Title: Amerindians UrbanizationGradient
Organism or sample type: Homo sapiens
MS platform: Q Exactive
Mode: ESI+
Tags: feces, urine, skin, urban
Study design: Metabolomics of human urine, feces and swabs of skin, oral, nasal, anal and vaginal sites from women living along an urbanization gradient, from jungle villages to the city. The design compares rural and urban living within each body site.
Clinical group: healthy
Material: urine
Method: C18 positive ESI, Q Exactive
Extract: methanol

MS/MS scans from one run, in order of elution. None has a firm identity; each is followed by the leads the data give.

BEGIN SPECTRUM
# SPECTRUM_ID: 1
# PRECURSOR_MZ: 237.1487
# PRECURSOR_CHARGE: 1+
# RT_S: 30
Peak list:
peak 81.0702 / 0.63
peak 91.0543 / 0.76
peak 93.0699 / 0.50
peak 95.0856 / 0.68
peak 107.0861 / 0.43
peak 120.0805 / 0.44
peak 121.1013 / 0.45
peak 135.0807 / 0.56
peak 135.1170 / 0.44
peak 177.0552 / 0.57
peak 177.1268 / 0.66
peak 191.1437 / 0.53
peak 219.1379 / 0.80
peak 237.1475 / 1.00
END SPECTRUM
Mass differences fit H2O to 219.1379, CH2O2 to 191.1437, C2H4O2 to 177.1268. Low-mass fragments fit 135.1170 C10H15+, 135.0807 C9H11O+, 121.1013 C9H13+, 107.0861 C8H11+, 95.0856 C7H11+, 93.0699 C7H9+, 91.0543 C7H7+, 81.0702 C6H9+.

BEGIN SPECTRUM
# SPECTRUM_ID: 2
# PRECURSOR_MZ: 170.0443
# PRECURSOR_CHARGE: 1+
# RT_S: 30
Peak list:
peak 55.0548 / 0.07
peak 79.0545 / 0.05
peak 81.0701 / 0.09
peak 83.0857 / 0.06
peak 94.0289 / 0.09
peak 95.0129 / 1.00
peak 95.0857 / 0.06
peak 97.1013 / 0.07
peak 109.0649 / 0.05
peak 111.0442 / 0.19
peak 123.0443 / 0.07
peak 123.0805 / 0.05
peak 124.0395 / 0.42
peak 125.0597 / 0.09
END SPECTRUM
Likely N-(2-furoyl)glycine, O=C(O)CNC(=O)c1ccco1 or a close isomer (C7H7NO4, [M+H]+). (p = 0.78).
Annotated peaks: 124.0395 C6H6NO2+ loss of CH2O2 | 111.0442 C6H7O2+ loss of CHNO2 | 95.0129 C5H3O2+ loss of C2H5NO2 | 94.0289 C5H4NO+ loss of C2H4O3 | 79.0545 C6H7+ loss of CHNO4 | 55.0548 C4H7+
Chance of each structure for C7H7NO4 [M+H]+: N-(2-furoyl)glycine, O=C(O)CNC(=O)c1ccco1, p=0.41 | not listed, p=0.59

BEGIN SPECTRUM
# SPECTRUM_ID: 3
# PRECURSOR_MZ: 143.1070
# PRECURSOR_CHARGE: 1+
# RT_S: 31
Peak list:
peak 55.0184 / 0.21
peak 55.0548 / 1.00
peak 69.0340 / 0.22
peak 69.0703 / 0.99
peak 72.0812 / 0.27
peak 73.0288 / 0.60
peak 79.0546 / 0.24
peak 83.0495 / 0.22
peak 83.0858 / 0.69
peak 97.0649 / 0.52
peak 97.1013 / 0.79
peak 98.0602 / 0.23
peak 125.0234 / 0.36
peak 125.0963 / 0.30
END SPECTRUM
C8H15O2+; most likely C8H14O2 as [M+H]+. No structure assigned. (p = 0.79).
Annotated peaks: 125.0963 C8H13O+ loss of H2O | 97.1013 C7H13+ loss of CH2O2 | 97.0649 C6H9O+ loss of C2H6O | 83.0858 C6H11+ loss of C2H4O2 | 83.0495 C5H7O+ loss of C3H8O | 79.0546 C6H7+ loss of C2H8O2 | 73.0288 C3H5O2+ loss of C5H10 | 69.0703 C5H9+ loss of C3H6O2 | 69.0340 C4H5O+ loss of C4H10O | 55.0548 C4H7+ loss of C4H8O2 | 55.0184 C3H3O+ loss of C5H12O

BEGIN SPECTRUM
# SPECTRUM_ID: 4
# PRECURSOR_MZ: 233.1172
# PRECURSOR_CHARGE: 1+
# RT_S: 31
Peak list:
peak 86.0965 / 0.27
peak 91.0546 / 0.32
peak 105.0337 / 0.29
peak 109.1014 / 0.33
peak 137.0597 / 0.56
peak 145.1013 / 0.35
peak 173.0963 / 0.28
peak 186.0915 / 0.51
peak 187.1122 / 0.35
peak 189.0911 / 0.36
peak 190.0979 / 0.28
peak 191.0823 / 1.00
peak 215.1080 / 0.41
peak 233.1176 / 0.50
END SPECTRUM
Mass differences fit CH2O2 to 187.1122, C2H4O2 to 173.0963. Low-mass fragments fit 145.1013 C11H13+, 109.1014 C8H13+, 91.0546 C7H7+, 86.0965 C5H12N+.

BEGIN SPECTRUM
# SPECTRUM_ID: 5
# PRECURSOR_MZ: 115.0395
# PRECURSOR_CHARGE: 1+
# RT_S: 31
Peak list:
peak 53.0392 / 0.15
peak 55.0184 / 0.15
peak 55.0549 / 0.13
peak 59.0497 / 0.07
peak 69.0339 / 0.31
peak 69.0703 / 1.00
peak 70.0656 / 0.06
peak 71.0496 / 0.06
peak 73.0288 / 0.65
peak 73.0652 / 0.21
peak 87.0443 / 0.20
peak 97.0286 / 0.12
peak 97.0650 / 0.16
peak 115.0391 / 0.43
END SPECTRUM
C5H7O3+; most likely C5H6O3 as [M+H]+. No structure assigned. (p = 0.96).
Annotated peaks: 115.0391 C5H7O3+ precursor | 97.0286 C5H5O2+ loss of H2O | 87.0443 C4H7O2+ loss of CO | 73.0288 C3H5O2+ loss of C2H2O | 71.0496 C4H7O+ loss of CO2 | 69.0339 C4H5O+ loss of CH2O2 | 59.0497 C3H7O+ loss of C2O2 | 55.0184 C3H3O+ loss of C2H4O2 | 53.0392 C4H5+ loss of CH2O3
Chance of each structure for C5H6O3 [M+H]+: CC1=C(O)C(=O)CO1, p=0.13 | 2,3,4-Pentanetrione, CC(=O)C(=O)C(C)=O, p=0.04 | not listed, p=0.83

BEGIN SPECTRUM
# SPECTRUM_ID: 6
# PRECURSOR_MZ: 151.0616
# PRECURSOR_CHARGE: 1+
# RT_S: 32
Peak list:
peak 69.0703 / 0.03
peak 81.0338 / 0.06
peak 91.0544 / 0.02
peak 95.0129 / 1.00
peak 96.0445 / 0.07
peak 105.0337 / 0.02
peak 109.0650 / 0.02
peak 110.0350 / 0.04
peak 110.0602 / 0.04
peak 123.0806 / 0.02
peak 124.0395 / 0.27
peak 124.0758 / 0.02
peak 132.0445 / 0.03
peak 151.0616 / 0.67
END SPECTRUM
Composition C6H7N4O+; not identified further. This scan alone may not settle the call.

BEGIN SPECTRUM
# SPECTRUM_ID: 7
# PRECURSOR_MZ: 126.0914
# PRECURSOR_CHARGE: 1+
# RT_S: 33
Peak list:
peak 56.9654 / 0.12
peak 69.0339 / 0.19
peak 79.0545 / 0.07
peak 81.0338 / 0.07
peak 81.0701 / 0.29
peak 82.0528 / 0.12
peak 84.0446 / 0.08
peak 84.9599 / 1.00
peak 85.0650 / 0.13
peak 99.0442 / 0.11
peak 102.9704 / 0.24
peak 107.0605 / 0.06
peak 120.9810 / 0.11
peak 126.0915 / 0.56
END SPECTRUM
Composition C7H12NO+; not identified further. May be an in-source fragment.

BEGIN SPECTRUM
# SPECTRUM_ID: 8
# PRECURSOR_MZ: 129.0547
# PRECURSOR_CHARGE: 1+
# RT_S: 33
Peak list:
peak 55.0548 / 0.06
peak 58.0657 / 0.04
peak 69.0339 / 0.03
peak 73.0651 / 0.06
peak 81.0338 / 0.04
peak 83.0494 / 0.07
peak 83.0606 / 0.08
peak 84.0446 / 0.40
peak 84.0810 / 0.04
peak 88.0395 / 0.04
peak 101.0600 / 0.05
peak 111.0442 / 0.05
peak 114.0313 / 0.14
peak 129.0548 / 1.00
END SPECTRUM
C6H9O3+; most likely C6H8O3 as [M+H]+. No structure assigned.

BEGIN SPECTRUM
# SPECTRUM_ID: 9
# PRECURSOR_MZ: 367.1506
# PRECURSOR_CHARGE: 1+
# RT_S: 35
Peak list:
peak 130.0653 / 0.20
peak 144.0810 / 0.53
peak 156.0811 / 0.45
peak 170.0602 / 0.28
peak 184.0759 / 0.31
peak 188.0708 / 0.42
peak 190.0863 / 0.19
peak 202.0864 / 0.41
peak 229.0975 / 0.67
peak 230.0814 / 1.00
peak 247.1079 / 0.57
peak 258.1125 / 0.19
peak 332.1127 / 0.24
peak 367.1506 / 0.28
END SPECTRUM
Mass differences fit H2O + NH3 to 332.1127. Candidate ion formulas, none certain: C17H23N2O7+ 0.87. Top candidate: [M+H]+ of C17H22N2O7. Under C17H23N2O7+: main product ions: 332.1127 C17H18NO6+, 258.1125 C15H16NO3+, 247.1079 C13H15N2O3+, 230.0814 C13H12NO3+, 229.0975 C13H13N2O2+, 202.0864 C12H12NO2+, 190.0863 C11H12NO2+, 188.0708 C11H10NO2+, 184.0759 C12H10NO+, 170.0602 C11H8NO+, 156.0811 C11H10N+, 144.0810 C10H10N+, 130.0653 C9H8N+.

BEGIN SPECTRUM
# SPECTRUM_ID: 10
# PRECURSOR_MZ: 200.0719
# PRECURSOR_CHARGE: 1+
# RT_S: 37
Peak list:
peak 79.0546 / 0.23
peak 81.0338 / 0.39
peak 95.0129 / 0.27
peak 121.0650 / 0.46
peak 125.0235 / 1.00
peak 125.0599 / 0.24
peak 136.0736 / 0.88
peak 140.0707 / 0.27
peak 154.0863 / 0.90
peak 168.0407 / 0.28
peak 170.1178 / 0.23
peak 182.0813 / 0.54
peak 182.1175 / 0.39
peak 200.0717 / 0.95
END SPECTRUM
Composition C7H15NNaO2S+; not identified further. This ion alone may not settle the call.

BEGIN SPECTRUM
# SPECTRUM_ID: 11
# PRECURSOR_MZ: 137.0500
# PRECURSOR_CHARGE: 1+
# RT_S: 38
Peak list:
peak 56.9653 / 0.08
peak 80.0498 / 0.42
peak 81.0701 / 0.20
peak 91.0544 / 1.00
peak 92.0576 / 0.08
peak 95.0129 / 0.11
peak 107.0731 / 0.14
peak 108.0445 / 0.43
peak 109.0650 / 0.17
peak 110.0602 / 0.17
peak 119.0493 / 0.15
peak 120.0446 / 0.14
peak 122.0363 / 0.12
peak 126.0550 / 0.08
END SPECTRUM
Unassigned.

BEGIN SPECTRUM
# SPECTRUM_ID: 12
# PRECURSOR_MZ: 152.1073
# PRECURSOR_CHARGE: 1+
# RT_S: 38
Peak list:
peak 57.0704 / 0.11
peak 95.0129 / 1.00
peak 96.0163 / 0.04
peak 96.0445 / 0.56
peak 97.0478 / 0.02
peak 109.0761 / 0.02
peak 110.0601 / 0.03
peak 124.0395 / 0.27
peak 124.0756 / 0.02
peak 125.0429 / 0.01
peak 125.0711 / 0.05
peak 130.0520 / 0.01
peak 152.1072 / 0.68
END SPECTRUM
C9H14NO+; most likely C9H13NO as [M+H]+. No structure assigned.

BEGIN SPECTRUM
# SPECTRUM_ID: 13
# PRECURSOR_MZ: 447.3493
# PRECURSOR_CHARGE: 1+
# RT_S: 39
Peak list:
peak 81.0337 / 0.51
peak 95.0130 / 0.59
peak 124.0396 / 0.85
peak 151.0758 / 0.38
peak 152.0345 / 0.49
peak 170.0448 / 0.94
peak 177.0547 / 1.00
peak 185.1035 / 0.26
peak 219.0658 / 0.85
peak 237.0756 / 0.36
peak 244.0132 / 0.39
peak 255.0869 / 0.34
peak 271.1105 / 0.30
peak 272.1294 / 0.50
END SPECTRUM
Low-mass fragments fit 124.0396 C6H6NO2+, 95.0130 C5H3O2+, 81.0337 C5H5O+.

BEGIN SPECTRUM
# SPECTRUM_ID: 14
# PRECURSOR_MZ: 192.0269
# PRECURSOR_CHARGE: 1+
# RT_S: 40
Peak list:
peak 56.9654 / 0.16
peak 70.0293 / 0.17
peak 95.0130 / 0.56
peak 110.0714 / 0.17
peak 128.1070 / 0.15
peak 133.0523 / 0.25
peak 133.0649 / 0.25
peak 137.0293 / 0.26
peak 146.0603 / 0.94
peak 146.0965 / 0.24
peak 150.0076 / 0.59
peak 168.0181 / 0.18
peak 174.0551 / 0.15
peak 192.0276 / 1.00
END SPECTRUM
Composition C7H7NNaO4+; not identified further. This ion alone may not settle the call.

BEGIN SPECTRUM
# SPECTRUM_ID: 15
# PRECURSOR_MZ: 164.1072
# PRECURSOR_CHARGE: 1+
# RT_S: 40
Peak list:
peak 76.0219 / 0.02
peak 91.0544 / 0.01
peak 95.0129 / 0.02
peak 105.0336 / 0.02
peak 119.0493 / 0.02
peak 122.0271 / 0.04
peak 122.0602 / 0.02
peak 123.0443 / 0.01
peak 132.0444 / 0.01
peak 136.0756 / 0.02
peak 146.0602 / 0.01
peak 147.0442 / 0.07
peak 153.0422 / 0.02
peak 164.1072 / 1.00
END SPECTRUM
Best ion formula, uncertain: C10H14NO+. May be an in-source fragment.

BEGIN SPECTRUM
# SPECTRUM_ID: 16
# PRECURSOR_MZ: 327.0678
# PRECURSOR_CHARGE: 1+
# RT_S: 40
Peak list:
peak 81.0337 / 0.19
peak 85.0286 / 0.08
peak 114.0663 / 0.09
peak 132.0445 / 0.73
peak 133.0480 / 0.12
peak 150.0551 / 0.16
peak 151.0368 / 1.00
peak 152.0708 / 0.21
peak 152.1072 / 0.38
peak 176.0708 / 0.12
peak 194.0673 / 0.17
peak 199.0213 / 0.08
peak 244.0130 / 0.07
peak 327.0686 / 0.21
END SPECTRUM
Composition C12H16NaO9+; not identified further. This scan alone may not settle the call. Much of the strong signal is not assigned to this ion.

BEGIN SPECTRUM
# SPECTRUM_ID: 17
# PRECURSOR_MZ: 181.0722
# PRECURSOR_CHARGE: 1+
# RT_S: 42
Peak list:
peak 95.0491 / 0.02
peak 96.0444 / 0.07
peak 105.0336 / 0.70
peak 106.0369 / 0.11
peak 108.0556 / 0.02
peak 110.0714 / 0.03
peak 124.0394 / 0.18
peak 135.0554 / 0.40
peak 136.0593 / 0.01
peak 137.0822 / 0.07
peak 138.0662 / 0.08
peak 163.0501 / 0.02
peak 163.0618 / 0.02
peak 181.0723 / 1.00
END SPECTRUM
Composition C7H9N4O2+; not identified further.

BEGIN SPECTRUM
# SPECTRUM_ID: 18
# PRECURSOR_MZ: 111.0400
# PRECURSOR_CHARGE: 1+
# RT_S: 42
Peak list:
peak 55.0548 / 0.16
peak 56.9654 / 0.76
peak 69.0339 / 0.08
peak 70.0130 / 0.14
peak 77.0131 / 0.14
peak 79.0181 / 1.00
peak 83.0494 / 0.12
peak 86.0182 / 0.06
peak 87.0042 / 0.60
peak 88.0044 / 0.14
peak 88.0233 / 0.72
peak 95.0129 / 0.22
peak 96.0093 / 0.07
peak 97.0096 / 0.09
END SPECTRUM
No confident match or formula.

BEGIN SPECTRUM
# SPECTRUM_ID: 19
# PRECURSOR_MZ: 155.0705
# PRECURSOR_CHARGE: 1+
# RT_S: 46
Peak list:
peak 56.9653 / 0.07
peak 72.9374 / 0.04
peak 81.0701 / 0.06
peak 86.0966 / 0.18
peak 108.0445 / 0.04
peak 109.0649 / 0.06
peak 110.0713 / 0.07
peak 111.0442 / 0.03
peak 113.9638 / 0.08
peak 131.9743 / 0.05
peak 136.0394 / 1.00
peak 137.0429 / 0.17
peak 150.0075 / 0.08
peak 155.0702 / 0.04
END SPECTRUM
Low-mass fragments fit 110.0713 C5H8N3+, 81.0701 C6H9+.

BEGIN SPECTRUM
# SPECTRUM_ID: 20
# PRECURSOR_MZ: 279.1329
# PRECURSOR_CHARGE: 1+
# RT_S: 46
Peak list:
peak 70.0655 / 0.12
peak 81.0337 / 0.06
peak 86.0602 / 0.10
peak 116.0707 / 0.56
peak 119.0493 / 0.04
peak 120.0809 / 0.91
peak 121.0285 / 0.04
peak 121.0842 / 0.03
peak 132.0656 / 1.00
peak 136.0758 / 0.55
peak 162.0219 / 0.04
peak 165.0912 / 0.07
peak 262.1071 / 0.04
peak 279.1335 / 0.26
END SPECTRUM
Tentatively tyrosyl-proline, NC(Cc1ccc(O)cc1)C(=O)N1CCCC1C(=O)O or a related isomer (C14H18N2O4, [M+H]+). Class: Carboxylic acids and derivatives. (p = 0.70).
Annotated peaks: 279.1335 C14H19N2O4+ precursor | 165.0912 C10H13O2+ | 136.0758 C8H10NO+ | 132.0656 C5H10NO3+ | 121.0285 C7H5O2+ | 120.0809 C8H10N+ | 116.0707 C5H10NO2+ | 86.0602 C4H8NO+ | 81.0337 C5H5O+ | 70.0655 C4H8N+
Chance of each structure for C14H18N2O4 [M+H]+: tyrosyl-proline, NC(Cc1ccc(O)cc1)C(=O)N1CCCC1C(=O)O, p=0.32 | NC(Cc1ccccc1)C(=O)N1CC(O)CC1C(=O)O, p=0.12 | not listed, p=0.56

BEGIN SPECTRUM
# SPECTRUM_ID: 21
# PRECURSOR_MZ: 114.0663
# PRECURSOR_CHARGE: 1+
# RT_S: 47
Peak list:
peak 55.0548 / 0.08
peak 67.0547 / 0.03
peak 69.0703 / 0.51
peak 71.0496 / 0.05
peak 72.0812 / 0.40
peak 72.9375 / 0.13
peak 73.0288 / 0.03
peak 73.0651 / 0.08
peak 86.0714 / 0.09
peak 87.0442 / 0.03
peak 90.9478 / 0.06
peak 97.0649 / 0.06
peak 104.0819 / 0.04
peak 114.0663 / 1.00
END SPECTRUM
Best ion formula, uncertain: C4H8N3O+. This scan alone may not settle the call.

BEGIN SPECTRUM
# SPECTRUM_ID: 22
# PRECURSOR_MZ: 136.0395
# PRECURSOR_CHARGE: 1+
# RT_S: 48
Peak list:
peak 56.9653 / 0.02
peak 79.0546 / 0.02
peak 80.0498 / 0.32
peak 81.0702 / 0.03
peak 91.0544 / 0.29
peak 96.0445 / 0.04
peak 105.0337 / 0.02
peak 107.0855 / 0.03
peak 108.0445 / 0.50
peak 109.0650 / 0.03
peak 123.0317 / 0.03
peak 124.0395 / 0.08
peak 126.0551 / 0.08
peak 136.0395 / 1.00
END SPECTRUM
[M+H-H2O]+ of C7H7NO3; best candidate, uncertain: 5-Aminosalicylic acid, Nc1ccc(O)c(C(=O)O)c1. (p = 0.63).
Annotated peaks: 136.0395 C7H6NO2+ precursor | 108.0445 C6H6NO+ loss of CO | 80.0498 C5H6N+ loss of C2O2
Chance of each structure for C7H7NO3 [M+H-H2O]+: 5-Aminosalicylic acid, Nc1ccc(O)c(C(=O)O)c1, p=0.63 | 3-Hydroxyanthranilic acid, Nc1c(O)cccc1C(=O)O, p=0.06 | 3-aminosalicylic acid, Nc1cccc(C(=O)O)c1O, p=0.04 | not listed, p=0.27

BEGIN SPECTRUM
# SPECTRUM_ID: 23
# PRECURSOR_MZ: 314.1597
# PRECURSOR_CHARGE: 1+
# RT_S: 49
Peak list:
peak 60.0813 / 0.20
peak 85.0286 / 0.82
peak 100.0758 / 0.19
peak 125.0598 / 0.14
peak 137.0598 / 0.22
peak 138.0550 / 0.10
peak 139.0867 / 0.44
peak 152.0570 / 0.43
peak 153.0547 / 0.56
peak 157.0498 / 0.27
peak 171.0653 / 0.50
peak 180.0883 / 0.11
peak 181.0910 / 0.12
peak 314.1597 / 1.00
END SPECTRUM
C15H24NO6+; most likely C15H23NO6 as [M+H]+. No structure assigned. (p = 0.83).
Annotated peaks: 314.1597 C15H24NO6+ precursor | 171.0653 C8H11O4+ | 157.0498 C7H9O4+ | 153.0547 C8H9O3+ | 138.0550 C7H8NO2+ | 137.0598 C8H9O2+ | 125.0598 C7H9O2+ | 100.0758 C5H10NO+ | 85.0286 C4H5O2+ | 60.0813 C3H10N+

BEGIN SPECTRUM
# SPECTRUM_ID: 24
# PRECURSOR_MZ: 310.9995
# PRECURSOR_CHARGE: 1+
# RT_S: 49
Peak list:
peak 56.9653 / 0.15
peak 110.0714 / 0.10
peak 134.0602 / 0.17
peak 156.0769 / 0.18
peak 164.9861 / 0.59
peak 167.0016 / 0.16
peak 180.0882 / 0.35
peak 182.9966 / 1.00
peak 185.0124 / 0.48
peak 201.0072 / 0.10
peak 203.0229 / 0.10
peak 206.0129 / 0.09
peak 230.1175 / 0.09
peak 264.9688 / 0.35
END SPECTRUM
Low-mass fragments fit 110.0714 C5H8N3+.

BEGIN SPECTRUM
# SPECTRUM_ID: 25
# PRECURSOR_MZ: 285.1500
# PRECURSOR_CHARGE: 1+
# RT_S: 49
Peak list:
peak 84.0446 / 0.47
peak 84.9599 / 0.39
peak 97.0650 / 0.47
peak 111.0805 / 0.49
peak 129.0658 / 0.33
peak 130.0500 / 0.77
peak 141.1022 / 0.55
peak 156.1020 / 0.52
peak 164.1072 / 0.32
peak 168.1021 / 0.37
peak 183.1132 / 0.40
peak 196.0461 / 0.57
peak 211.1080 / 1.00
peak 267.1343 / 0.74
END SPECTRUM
Low-mass fragments fit 84.0446 C4H6NO+.

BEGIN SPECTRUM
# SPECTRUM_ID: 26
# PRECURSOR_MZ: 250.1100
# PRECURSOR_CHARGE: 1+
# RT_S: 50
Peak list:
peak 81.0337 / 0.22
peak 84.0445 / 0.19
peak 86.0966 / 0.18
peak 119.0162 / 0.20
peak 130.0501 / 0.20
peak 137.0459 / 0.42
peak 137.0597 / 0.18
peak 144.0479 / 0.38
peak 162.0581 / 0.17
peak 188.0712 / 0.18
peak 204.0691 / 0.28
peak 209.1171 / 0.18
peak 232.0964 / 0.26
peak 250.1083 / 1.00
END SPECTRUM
Mass differences fit C2H6O to 204.0691. Low-mass fragments fit 130.0501 C5H8NO3+, 86.0966 C5H12N+, 84.0445 C4H6NO+.

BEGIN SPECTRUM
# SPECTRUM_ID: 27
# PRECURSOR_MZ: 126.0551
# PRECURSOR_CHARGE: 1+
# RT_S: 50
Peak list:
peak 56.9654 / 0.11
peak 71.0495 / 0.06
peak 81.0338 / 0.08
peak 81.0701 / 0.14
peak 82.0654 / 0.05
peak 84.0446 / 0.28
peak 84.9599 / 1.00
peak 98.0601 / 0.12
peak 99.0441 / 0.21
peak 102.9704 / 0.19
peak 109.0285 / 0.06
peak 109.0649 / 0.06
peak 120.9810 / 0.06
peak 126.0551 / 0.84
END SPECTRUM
Best ion formula, uncertain: C6H8NO2+.

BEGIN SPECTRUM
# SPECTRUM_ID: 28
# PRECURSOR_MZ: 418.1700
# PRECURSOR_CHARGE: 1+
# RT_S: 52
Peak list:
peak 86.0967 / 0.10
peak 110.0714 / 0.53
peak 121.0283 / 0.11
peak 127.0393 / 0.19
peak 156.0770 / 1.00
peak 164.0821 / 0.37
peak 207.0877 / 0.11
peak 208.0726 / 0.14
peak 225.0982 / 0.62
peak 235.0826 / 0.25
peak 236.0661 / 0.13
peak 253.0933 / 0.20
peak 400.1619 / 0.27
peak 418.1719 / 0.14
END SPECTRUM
Tentatively NC(CC(=O)O)C(=O)NC(Cc1cnc[nH]1)C(=O)NC(Cc1ccccc1)C(=O)O or a related isomer (C19H23N5O6, [M+H]+). (p = 0.52).
Annotated peaks: 418.1719 C19H24N5O6+ precursor | 400.1619 C19H22N5O5+ loss of H2O | 253.0933 C10H13N4O4+ | 236.0661 C10H10N3O4+ | 235.0826 C10H11N4O3+ | 225.0982 C9H13N4O3+ | 208.0726 C9H10N3O3+ | 164.0821 C8H10N3O+ | 156.0770 C6H10N3O2+ | 127.0393 C6H7O3+ | 121.0283 C7H5O2+ | 110.0714 C5H8N3+ | 86.0967 C5H12N+
Chance of each structure for C19H23N5O6 [M+H]+: NC(CC(=O)O)C(=O)NC(Cc1cnc[nH]1)C(=O)NC(Cc1ccccc1)C(=O)O, p=0.26 | not listed, p=0.74

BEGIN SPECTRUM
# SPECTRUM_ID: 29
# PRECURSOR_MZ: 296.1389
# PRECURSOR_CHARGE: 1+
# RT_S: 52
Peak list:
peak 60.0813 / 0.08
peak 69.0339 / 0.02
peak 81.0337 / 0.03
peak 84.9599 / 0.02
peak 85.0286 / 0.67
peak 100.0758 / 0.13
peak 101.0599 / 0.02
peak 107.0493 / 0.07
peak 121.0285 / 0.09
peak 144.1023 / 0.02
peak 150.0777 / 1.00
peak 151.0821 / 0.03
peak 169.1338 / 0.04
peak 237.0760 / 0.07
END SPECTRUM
Low-mass fragments fit 85.0286 C4H5O2+, 60.0813 C3H10N+.
